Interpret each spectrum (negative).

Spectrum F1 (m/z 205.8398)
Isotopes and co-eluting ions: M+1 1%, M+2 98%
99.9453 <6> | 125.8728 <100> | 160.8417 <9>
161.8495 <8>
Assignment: Reads as inorganic or metal-containing ion. Confidence 0.80. Retention 3.7 min. CE 20.

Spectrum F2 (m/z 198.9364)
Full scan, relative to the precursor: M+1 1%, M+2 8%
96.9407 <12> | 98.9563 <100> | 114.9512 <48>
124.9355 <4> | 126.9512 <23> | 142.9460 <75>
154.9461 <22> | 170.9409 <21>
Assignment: Reads as inorganic or metal-containing ion. Confidence 0.80. Retention 3.6 min. CE 20.

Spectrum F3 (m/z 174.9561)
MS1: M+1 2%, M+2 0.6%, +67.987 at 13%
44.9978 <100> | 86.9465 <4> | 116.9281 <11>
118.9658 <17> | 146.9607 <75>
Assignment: Reads as inorganic or metal-containing ion. Confidence 0.80. Retention 3.6 min. CE 20.

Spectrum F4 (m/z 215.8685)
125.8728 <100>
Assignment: Reads as inorganic or metal-containing ion. Confidence 0.80. Retention 3.6 min. CE 20.

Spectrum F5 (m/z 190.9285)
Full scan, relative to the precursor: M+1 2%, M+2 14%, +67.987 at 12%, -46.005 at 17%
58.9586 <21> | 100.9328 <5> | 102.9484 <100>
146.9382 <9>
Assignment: Reads as inorganic or metal-containing ion. Confidence 0.80. Retention 3.7 min. CE 20.

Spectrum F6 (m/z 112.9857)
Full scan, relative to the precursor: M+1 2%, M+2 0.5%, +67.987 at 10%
44.9978 <71> | 68.9954 <100> [CF3- (CO2 lost)]
Assignment: [M-H]- of C2HF3O2, probably Trifluoroacetic acid, O=C(O)C(F)(F)F. Likely class: Carboxylic acids and derivatives. Confidence 0.81. Retention 3.6 min. CE 20.
Possible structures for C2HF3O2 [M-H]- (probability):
0.81 Trifluoroacetic acid, O=C(O)C(F)(F)F
0.19 not listed

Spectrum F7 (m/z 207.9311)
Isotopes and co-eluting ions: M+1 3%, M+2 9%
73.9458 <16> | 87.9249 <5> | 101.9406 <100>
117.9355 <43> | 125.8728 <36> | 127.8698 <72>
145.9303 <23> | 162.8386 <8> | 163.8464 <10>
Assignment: Reads as inorganic or metal-containing ion. Confidence 0.80. Retention 3.7 min. CE 20.

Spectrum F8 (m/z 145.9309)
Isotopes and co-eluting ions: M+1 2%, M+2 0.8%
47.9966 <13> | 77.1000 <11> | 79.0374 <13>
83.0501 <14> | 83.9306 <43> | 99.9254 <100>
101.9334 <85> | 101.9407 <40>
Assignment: Reads as inorganic or metal-containing ion. Confidence 0.80. Retention 3.6 min. CE 20.

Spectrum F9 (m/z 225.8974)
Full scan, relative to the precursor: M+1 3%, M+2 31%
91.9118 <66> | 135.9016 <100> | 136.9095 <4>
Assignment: Reads as inorganic or metal-containing ion. Confidence 0.80. Retention 3.7 min. CE 20.

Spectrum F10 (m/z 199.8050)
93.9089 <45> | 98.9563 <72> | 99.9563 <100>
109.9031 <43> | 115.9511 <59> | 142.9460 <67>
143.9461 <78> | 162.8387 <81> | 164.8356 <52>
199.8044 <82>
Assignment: Reads as inorganic or metal-containing ion. Confidence 0.80. Retention 3.7 min. CE 20.

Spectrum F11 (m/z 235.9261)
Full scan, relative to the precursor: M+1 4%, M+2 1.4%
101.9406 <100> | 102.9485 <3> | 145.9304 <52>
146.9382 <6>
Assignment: Reads as inorganic or metal-containing ion. Confidence 0.80. Retention 3.7 min. CE 20.

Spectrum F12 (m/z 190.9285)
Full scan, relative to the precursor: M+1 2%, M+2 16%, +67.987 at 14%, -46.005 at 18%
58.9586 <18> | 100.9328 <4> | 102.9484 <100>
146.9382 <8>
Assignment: Reads as inorganic or metal-containing ion. Confidence 0.80. Retention 3.6 min. CE 20.

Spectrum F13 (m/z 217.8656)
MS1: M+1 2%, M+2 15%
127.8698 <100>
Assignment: Reads as inorganic or metal-containing ion. A better scan would help confirm this. Confidence 0.78. Retention 3.7 min. CE 20.

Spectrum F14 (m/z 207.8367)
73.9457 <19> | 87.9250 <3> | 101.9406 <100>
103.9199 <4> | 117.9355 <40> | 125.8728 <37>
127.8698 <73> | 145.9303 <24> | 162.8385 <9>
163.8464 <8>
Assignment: Reads as inorganic or metal-containing ion. Confidence 0.80. The spectrum may be mixed. Retention 3.6 min. CE 20.

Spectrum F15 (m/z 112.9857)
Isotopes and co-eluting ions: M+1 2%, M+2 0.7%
44.9978 <67> | 68.9954 <100> [CF3- (CO2 lost)]
Assignment: [M-H]- of C2HF3O2, probably Trifluoroacetic acid, O=C(O)C(F)(F)F. Likely class: Carboxylic acids and derivatives. Confidence 0.81. Retention 3.7 min. CE 20.
Possible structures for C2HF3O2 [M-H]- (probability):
0.81 Trifluoroacetic acid, O=C(O)C(F)(F)F
0.19 not listed

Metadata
Organism: Homo sapiens
MS platform: Thermo Orbitrap Fusion Lumos Tribrid
Preparation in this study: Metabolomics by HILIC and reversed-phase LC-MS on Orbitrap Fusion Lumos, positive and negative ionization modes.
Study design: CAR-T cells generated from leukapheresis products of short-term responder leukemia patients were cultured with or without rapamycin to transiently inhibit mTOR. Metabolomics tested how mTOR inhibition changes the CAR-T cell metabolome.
Treatment: untreated control
Method: reversed-phase negative mode
Health: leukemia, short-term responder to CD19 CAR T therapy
Material: CAR-T cells
Data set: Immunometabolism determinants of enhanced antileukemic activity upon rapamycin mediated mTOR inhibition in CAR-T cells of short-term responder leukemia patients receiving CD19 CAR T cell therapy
